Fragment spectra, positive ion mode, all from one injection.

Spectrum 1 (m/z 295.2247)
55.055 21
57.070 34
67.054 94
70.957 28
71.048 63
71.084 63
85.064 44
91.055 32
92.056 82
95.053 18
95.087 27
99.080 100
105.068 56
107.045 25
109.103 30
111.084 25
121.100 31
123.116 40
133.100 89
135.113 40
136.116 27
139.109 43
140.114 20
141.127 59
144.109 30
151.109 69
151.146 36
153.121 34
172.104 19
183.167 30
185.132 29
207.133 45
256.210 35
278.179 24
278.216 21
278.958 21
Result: Ion formula C18H31O3+; adduct and structure open. Much of the strong signal is not assigned to this ion. Retention 1.9 min.

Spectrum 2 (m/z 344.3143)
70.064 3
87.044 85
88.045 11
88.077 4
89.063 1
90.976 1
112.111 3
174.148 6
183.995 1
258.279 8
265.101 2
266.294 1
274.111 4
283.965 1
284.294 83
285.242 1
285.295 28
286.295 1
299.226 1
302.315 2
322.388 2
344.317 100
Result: C20H42NO3+; most likely C20H41NO3 as [M+H]+. No structure assigned. Estimated probability 0.87. Retention 2.4 min.
Peak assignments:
  87.044 = C4H7O2+
  88.077 = C4H10NO+
  112.111 = C7H14N+
  174.148 = C9H20NO2+ (loss of C11H22O)
  258.279 = C16H36NO+ (loss of C4H6O2)
  284.294 = C18H38NO+ (loss of C2H4O2)
  344.317 = C20H42NO3+ precursor
Ranked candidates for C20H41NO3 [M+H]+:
  0.19 CCCCCCCCCCCCCCN(CCO)CCOC(C)=O (in silico)
  0.81 not listed

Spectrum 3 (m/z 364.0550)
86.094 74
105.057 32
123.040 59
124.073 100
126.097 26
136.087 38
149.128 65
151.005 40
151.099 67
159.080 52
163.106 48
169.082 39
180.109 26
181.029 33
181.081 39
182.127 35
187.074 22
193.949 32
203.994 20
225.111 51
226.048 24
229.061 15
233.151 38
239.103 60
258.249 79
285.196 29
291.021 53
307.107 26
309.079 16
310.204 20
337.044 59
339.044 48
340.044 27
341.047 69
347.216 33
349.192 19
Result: Precursor loses HCN to 337.044. Low-mass fragments fit 163.106 C6H15N2O3+. Retention 1.8 min.

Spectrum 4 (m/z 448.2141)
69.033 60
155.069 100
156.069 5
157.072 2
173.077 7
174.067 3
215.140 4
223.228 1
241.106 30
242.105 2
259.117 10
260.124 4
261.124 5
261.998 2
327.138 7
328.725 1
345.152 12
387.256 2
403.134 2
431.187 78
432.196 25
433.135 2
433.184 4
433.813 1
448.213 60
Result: C20H34NO10+; most likely C20H30O10 as [M+NH4]+. No structure assigned. A better scan would help confirm this. Estimated probability 0.89. Retention 2.2 min.
Peak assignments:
  69.033 = C4H5O+
  155.069 = C8H11O3+
  241.106 = C12H17O5+
  259.117 = C12H19O6+ (loss of C8H15NO4)
  345.152 = C16H25O8+ (loss of C4H9NO2)
  431.187 = C20H31O10+ (loss of NH3)
  448.213 = C20H34NO10+ precursor
Ranked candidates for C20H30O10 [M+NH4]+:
  0.42 CC1CC(=O)OC(C)CC(=O)OC(C)CC(=O)OC(C)CC(=O)OC(C)CC(=O)O1
  0.58 not listed

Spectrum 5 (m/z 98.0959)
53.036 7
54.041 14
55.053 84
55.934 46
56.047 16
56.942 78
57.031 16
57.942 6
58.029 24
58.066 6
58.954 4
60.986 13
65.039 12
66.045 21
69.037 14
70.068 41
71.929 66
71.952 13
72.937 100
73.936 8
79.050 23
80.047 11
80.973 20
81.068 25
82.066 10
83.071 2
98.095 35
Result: Best ion formula, uncertain: C6H12N+. Much of the strong signal is not assigned to this ion. Retention 0.8 min.

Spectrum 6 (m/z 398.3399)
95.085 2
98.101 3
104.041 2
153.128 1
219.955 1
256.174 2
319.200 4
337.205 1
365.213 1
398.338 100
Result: Ion formula C27H44NO+; adduct and structure open. A better scan would help confirm this. Retention 1.9 min.

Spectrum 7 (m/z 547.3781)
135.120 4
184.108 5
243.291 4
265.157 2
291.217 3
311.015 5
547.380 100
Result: Best ion formula, uncertain: C27H56NaO9+. Another ion of the same compound would help confirm this. Retention 2.5 min.

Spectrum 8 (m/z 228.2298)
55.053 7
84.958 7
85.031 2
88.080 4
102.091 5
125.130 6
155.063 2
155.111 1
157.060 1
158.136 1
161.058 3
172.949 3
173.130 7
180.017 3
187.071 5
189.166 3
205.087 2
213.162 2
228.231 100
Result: Best ion formula, uncertain: C14H30NO+. A better scan would help confirm this. Retention 1.7 min.

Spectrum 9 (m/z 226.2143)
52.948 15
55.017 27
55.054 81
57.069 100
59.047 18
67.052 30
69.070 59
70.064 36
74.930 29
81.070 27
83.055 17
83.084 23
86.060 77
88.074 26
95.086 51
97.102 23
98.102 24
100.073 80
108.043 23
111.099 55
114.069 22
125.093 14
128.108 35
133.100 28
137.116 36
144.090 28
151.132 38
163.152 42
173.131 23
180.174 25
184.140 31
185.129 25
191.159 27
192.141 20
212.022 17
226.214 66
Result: Best ion formula, uncertain: C14H28NO+. Retention 1.8 min.

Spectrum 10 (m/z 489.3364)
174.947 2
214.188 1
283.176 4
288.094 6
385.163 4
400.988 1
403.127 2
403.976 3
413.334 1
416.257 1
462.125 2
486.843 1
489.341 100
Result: Ion formula C24H50NaO8+; adduct and structure open. Another ion of the same compound would help confirm this. Retention 2.4 min.

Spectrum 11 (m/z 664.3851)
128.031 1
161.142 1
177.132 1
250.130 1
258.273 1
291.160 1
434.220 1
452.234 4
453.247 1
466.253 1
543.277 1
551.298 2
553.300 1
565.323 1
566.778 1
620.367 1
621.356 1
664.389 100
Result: Best ion formula, uncertain: C31H55N5NaO9+. Another ion of the same compound would help confirm this. Estimated probability 0.70. Retention 2.2 min.
Peak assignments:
  128.031 = C3H7NNaO3+
  664.389 = C31H55N5NaO9+ precursor

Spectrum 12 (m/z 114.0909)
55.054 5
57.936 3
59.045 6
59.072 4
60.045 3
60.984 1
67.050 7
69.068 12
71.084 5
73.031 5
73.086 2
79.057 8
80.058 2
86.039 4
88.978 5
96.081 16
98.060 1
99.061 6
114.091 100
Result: C6H12NO+; most likely C6H11NO as [M+H]+. No structure assigned. Retention 1.0 min.

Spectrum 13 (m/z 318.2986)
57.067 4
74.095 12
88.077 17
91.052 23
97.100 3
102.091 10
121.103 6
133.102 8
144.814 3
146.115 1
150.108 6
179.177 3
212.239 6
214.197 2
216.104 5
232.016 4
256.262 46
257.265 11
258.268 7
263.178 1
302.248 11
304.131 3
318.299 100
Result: Best ion formula, uncertain: C18H40NO3+. Estimated probability 0.70. Retention 2.0 min.
Peak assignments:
  74.095 = C4H12N+
  88.077 = C4H10NO+
  97.100 = C7H13+
  102.091 = C5H12NO+
  133.102 = C10H13+ (loss of C8H27NO3)
  256.262 = C16H34NO+ (loss of C2H6O2)
  318.299 = C18H40NO3+ precursor

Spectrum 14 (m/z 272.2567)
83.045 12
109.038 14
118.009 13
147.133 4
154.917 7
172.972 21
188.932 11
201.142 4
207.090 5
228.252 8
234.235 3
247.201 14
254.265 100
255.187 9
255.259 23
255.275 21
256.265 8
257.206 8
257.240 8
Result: Ion formula C16H34NO2+; adduct and structure open. A better scan would help confirm this. Much of the strong signal is not assigned to this ion. Retention 2.0 min.

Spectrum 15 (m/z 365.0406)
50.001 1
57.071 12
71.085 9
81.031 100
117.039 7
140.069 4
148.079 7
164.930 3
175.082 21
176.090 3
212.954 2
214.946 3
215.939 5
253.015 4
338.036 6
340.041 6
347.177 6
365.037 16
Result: Low-mass fragments fit 71.085 C5H11+, 57.071 C4H9+. Retention 2.2 min.

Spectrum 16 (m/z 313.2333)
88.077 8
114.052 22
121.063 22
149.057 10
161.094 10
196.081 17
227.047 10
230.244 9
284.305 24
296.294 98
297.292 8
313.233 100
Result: Ion formula C16H34NaO4+; adduct and structure open. Another ion of the same compound would help confirm this. Much of the strong signal is not assigned to this ion. Retention 2.4 min.

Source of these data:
Source: Antarctic bacteria
Instrument: Agilent QTOF
Preparation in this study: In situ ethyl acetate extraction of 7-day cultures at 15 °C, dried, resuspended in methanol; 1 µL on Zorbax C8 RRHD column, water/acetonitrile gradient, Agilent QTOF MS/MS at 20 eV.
Medium: SCA
Treatment: sodium nitroprusside (SNP)
Dataset: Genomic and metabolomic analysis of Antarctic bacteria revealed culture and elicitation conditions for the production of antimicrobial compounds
